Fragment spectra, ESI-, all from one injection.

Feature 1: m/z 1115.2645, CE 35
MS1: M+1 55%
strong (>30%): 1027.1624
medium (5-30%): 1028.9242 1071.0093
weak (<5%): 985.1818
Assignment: Best ion formula, uncertain: C54H51O26-. This ion alone may not settle the call. Some main peaks are unassigned, so the spectrum may be mixed. Retention time: 3593 s.

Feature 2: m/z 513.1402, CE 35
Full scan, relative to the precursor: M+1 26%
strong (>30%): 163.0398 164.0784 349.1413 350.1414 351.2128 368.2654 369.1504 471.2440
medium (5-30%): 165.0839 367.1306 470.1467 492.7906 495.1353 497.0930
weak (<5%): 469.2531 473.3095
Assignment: Ion formula C26H25O11-; adduct and structure open. This scan alone may not settle the call. Some main peaks are unassigned, so the spectrum may be mixed. Retention time: 3597 s.

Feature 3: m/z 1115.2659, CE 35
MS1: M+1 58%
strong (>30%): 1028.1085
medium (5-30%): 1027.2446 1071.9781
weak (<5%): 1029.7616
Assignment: Best ion formula, uncertain: C54H51O26-. This ion alone may not settle the call. Some main peaks are unassigned, so the spectrum may be mixed. Retention time: 3573 s.

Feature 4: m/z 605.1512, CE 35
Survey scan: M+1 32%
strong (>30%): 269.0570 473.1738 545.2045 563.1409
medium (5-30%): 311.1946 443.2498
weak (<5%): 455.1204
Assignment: Ion formula C28H29O15-; adduct and structure open. This scan alone may not settle the call. Some main peaks are unassigned, so the spectrum may be mixed. Retention time: 3571 s.

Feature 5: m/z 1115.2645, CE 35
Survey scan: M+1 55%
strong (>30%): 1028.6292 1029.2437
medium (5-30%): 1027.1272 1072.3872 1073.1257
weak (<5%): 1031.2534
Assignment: Best ion formula, uncertain: C54H51O26-. This ion alone may not settle the call. Retention time: 3594 s.

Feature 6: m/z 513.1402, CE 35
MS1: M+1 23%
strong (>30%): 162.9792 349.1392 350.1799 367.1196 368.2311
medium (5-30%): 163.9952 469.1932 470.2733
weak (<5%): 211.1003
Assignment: Ion formula C26H25O11-; adduct and structure open. This scan alone may not settle the call. Some main peaks are unassigned, so the spectrum may be mixed. Retention time: 3586 s.

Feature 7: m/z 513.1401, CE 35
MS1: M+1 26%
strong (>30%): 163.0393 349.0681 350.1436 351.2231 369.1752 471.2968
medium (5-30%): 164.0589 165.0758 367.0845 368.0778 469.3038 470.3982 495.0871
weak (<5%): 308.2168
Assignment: Ion formula C26H25O11-; adduct and structure open. This scan alone may not settle the call. Some main peaks are unassigned, so the spectrum may be mixed. Retention time: 3600 s.

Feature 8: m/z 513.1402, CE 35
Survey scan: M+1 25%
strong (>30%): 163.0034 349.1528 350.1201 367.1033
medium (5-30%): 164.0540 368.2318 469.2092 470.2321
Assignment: Ion formula C26H25O11-; adduct and structure open. This scan alone may not settle the call. Retention time: 3588 s.

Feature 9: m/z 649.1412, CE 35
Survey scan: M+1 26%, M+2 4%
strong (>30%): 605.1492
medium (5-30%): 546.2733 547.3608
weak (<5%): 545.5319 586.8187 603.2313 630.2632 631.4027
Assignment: Ranked ion formulas (unconfirmed): C29H29O17- (score 0.37, explains 25%). Retention time: 3573 s.

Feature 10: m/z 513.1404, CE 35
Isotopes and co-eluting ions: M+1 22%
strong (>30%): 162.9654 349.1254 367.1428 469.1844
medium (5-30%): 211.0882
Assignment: Ion formula C26H25O11-; adduct and structure open. This scan alone may not settle the call. Retention time: 3579 s.

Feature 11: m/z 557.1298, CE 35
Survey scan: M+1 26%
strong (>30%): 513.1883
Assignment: Best ion formula, uncertain: C27H25O13-. This scan alone may not settle the call. Some main peaks are unassigned, so the spectrum may be mixed. Retention time: 3580 s.

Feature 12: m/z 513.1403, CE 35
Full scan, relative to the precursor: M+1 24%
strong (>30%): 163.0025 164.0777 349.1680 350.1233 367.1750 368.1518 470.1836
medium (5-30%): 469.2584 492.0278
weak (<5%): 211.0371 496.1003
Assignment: Ion formula C26H25O11-; adduct and structure open. This scan alone may not settle the call. Some main peaks are unassigned, so the spectrum may be mixed. Retention time: 3584 s.

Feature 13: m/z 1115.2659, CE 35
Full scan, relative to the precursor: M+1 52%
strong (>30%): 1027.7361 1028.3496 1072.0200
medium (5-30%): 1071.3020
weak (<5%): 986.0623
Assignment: Best ion formula, uncertain: C54H51O26-. This ion alone may not settle the call. Some main peaks are unassigned, so the spectrum may be mixed. Retention time: 3579 s.

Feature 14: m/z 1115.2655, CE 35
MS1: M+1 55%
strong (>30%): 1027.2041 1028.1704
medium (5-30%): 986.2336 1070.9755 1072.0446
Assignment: Best ion formula, uncertain: C54H51O26-. This ion alone may not settle the call. Some main peaks are unassigned, so the spectrum may be mixed. Retention time: 3575 s.

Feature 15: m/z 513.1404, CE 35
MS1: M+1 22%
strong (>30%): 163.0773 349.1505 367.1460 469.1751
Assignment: Ion formula C26H25O11-; adduct and structure open. This scan alone may not settle the call. Some main peaks are unassigned, so the spectrum may be mixed. Retention time: 3581 s.

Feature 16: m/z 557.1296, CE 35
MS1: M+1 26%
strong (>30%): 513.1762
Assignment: Best ion formula, uncertain: C27H25O13-. This scan alone may not settle the call. Some main peaks are unassigned, so the spectrum may be mixed. Retention time: 3583 s.

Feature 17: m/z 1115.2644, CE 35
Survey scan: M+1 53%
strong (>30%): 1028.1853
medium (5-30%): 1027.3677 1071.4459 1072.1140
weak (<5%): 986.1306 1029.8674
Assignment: Best ion formula, uncertain: C54H51O26-. This ion alone may not settle the call. (p = 0.59). Retention time: 3599 s.
Peaks: m/z 1028.1853 C49H40O25-•

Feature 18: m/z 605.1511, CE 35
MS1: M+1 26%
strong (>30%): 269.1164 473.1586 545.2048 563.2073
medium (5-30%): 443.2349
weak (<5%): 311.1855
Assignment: Best ion formula, uncertain: C28H29O15-. This scan alone may not settle the call. Some main peaks are unassigned, so the spectrum may be mixed. Retention time: 3595 s.

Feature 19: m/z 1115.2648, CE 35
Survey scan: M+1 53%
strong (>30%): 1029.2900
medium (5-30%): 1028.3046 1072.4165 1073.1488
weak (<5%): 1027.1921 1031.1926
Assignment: Best ion formula, uncertain: C54H51O26-. This ion alone may not settle the call. Some main peaks are unassigned, so the spectrum may be mixed. Retention time: 3592 s.

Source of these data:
Listed for the study as a whole: Petroselinum crispum, blank sample
Instrument: LTQ-FT (Thermo Fisher Scientific)
Sample: organism: Petroselinum crispum; treatment: greenhouse grown, 34S labeled; tissue: shoot; cultivar: Paramount
Study: LC-MS analysis of parsley
